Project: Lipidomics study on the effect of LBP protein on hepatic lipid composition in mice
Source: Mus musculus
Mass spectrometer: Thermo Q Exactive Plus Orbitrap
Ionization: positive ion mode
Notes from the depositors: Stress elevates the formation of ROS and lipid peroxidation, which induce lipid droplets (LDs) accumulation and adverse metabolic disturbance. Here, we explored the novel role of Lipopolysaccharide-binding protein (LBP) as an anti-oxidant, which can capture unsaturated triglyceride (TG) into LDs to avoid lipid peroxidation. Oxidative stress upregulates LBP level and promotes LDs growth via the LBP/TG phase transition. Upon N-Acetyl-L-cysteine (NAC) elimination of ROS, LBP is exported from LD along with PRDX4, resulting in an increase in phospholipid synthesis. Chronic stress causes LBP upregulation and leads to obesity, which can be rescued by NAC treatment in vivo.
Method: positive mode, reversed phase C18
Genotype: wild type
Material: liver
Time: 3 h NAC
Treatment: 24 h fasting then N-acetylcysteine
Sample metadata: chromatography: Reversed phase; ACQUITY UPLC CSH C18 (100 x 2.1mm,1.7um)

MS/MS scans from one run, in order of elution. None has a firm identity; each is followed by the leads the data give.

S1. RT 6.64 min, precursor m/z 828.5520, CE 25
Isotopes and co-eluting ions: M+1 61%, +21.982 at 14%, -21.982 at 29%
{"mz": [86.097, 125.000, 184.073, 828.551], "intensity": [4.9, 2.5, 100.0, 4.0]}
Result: Probably PC 40:9, C48H78NO8P, as [M+H]+. Estimated probability 0.88.
Annotated peaks: 86.097: C5H12N+; 184.073: C5H15NO4P+; 828.551: precursor

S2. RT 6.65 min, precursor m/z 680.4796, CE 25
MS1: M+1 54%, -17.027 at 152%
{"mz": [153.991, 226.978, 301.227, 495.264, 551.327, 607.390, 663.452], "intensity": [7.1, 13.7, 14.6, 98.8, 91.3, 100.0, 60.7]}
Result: Likely Tris(2,4-di-tert-butylphenyl)phosphate, CC(C)(C)c1ccc(OP(=O)(Oc2ccc(C(C)(C)C)cc2C(C)(C)C)Oc2ccc(C(C)(C)C)cc2C(C)(C)C)c(C(C)(C)C)c1 or a close isomer (C42H63O4P, [M+NH4]+). Estimated probability 0.75.
Structure candidates for C42H63O4P [M+NH4]+, most likely first: Tris(2,4-di-tert-butylphenyl)phosphate, CC(C)(C)c1ccc(OP(=O)(Oc2ccc(C(C)(C)C)cc2C(C)(C)C)Oc2ccc(C(C)(C)C)cc2C(C)(C)C)c(C(C)(C)C)c1 (35%); tris(3,5-ditert-butylphenyl) phosphate, CC(C)(C)c1cc(OP(=O)(Oc2cc(C(C)(C)C)cc(C(C)(C)C)c2)Oc2cc(C(C)(C)C)cc(C(C)(C)C)c2)cc(C(C)(C)C)c1 (4%); other (61%)
Annotated peaks: 495.264: C30H40O4P+; 551.327: C34H48O4P+; 607.390: C38H56O4P+ loss of C4H11N; 663.452: C42H64O4P+ loss of NH3

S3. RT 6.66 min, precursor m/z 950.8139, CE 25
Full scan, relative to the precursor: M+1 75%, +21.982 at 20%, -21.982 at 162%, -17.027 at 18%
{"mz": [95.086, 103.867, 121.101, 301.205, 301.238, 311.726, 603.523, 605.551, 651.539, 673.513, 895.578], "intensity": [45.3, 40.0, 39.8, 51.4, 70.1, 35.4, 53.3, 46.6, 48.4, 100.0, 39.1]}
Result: Ion formula probably C61H108NO6+. Estimated probability 0.81.
Annotated peaks: 95.086: C7H11+; 121.101: C9H13+; 301.205: C19H27NO2+•; 301.238: C17H33O4+; 603.523: C38H69NO4+•; 605.551: C39H73O4+

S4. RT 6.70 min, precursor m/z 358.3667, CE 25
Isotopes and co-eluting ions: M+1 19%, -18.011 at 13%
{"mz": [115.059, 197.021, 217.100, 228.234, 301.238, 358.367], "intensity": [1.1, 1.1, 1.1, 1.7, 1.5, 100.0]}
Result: Ion formula probably C22H48NO2+. This scan alone may not settle the call.

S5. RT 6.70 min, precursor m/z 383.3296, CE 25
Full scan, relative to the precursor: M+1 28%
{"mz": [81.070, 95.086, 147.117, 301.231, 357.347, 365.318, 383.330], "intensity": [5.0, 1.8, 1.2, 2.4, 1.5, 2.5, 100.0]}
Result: Ion formula probably C27H43O+. Estimated probability 0.86.
Structure candidates, most likely first: 3,5-cholestadien-7-one, CC(C)CCCC(C)C1CCC2C3C(=O)C=C4C=CCCC4(C)C3CCC12C as [M+H]+ (25%); 7-Oxocholesterol, CC(C)CCCC(C)C1CCC2C3C(=O)C=C4CC(O)CCC4(C)C3CCC12C as [M+H-H2O]+ (11%); CC(C)CCCC(C)C1CCC2C3C(C=O)=C4C=CCCC4(C)C3CCC12C as [M+H]+ (11%); other (53%)
Annotated peaks: 81.070: C6H9+; 95.086: C7H11+; 147.117: C11H15+; 383.330: precursor

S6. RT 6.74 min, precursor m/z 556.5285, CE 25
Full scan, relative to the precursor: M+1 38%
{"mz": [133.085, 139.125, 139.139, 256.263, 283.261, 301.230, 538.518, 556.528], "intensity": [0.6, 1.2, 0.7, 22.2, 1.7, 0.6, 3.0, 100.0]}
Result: Ion formula probably C34H70NO4+. This scan alone may not settle the call.

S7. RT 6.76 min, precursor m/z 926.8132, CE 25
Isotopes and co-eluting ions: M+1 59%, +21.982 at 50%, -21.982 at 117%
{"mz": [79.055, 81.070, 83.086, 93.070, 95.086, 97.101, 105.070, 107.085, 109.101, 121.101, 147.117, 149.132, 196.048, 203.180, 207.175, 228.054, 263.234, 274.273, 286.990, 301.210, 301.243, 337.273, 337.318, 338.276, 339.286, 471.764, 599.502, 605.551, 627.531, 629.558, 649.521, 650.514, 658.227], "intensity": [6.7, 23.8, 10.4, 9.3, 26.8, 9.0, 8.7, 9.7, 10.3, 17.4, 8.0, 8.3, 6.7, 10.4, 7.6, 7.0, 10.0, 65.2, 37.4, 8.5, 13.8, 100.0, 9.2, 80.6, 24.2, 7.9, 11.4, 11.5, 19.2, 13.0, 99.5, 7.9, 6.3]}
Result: Ion formula C59H108NO6+; adduct and structure open. This scan alone may not settle the call.

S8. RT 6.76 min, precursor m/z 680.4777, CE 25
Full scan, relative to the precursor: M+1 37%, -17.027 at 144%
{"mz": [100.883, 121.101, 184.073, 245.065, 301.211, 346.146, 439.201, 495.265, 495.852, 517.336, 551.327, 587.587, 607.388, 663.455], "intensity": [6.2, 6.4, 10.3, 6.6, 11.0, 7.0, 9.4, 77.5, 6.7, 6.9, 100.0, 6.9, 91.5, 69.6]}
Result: Likely Tris(2,4-di-tert-butylphenyl)phosphate, CC(C)(C)c1ccc(OP(=O)(Oc2ccc(C(C)(C)C)cc2C(C)(C)C)Oc2ccc(C(C)(C)C)cc2C(C)(C)C)c(C(C)(C)C)c1 or a close isomer (C42H63O4P, [M+NH4]+). Estimated probability 0.75.
Structure candidates for C42H63O4P [M+NH4]+, most likely first: Tris(2,4-di-tert-butylphenyl)phosphate, CC(C)(C)c1ccc(OP(=O)(Oc2ccc(C(C)(C)C)cc2C(C)(C)C)Oc2ccc(C(C)(C)C)cc2C(C)(C)C)c(C(C)(C)C)c1 (35%); tris(3,5-ditert-butylphenyl) phosphate, CC(C)(C)c1cc(OP(=O)(Oc2cc(C(C)(C)C)cc(C(C)(C)C)c2)Oc2cc(C(C)(C)C)cc(C(C)(C)C)c2)cc(C(C)(C)C)c1 (4%); other (61%)
Annotated peaks: 121.101: C9H13+; 184.073: C5H15NO4P+; 495.265: C30H40O4P+; 551.327: C34H48O4P+; 663.455: C42H64O4P+ loss of NH3

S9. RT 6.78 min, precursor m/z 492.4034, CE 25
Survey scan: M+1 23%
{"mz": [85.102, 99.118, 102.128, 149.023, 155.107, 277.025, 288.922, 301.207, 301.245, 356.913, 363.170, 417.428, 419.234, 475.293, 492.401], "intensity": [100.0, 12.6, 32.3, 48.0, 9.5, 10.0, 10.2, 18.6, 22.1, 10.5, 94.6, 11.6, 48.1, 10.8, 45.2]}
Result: Ion formula C30H54NO4+; adduct and structure open. This scan alone may not settle the call.

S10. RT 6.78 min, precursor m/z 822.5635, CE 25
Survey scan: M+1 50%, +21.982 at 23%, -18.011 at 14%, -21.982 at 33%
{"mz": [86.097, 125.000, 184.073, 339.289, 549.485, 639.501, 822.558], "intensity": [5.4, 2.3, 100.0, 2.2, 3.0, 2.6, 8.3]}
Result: Probably PC 38:6;O, C46H80NO9P, as [M+H]+. Estimated probability 0.88.
Annotated peaks: 86.097: C5H12N+; 184.073: C5H15NO4P+; 822.558: precursor

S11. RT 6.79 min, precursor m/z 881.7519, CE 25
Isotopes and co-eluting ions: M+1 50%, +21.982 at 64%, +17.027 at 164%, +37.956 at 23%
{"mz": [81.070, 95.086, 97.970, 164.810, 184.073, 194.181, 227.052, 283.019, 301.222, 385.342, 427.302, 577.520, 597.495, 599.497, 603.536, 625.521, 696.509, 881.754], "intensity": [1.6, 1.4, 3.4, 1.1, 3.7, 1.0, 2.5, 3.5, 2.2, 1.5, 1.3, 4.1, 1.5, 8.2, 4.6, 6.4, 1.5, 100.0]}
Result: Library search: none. Formula: undetermined. Low-mass fragments fit 95.086 C7H11+, 81.070 C6H9+.

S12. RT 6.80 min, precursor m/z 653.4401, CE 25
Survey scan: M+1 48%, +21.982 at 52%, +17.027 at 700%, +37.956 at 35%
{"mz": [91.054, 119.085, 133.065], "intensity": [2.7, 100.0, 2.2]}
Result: Ion formula probably C40H61O7+. Another ion of the same compound would help confirm this. Estimated probability 0.75.
Annotated peaks: 119.085: C9H11+

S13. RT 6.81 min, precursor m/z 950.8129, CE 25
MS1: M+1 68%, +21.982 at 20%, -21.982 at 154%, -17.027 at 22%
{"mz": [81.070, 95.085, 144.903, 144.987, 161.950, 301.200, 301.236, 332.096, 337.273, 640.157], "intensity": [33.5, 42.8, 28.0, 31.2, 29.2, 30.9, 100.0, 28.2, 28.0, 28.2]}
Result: Ion formula probably C61H108NO6+.

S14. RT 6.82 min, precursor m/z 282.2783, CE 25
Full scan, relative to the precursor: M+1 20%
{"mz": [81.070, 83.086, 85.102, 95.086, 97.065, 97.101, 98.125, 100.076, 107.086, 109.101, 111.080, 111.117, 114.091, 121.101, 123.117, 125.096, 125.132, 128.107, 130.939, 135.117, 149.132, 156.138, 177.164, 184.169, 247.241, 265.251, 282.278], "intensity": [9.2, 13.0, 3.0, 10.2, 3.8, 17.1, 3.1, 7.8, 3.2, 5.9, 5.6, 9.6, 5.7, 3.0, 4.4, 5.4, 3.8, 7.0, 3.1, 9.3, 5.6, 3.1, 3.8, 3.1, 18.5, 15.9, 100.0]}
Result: Ion formula C18H36NO+; adduct and structure open. Likely class: Fatty Acyls. Estimated probability 1.00.
Annotated peaks: 81.070: C6H9+; 83.086: C6H11+; 85.102: C6H13+; 95.086: C7H11+; 97.065: C6H9O+; 97.101: C7H13+; 100.076: C5H10NO+; 107.086: C8H11+; 109.101: C8H13+; 111.080: C7H11O+; 111.117: C8H15+; 114.091: C6H12NO+; 121.101: C9H13+; 123.117: C9H15+; 125.096: C8H13O+; 125.132: C9H17+; 128.107: C7H14NO+; 135.117: C10H15+; 149.132: C11H17+; 156.138: C9H18NO+; 282.278: precursor

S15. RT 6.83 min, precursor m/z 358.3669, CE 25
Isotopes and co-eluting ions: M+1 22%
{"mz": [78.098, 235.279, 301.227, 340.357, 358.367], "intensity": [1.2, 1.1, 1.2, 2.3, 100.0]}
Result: Ion formula C22H48NO2+; adduct and structure open.

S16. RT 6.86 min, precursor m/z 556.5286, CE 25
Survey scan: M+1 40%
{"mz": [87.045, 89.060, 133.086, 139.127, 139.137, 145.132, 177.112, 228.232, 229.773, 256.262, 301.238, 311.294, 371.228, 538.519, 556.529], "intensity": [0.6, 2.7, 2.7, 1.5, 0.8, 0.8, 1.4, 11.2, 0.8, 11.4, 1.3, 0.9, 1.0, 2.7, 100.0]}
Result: Ion formula probably C34H70NO4+. Estimated probability 0.73.
Annotated peaks: 87.045: C4H7O2+; 228.232: C14H30NO+; 301.238: C17H33O4+; 311.294: C20H39O2+; 538.519: C34H68NO3+ loss of H2O; 556.529: precursor
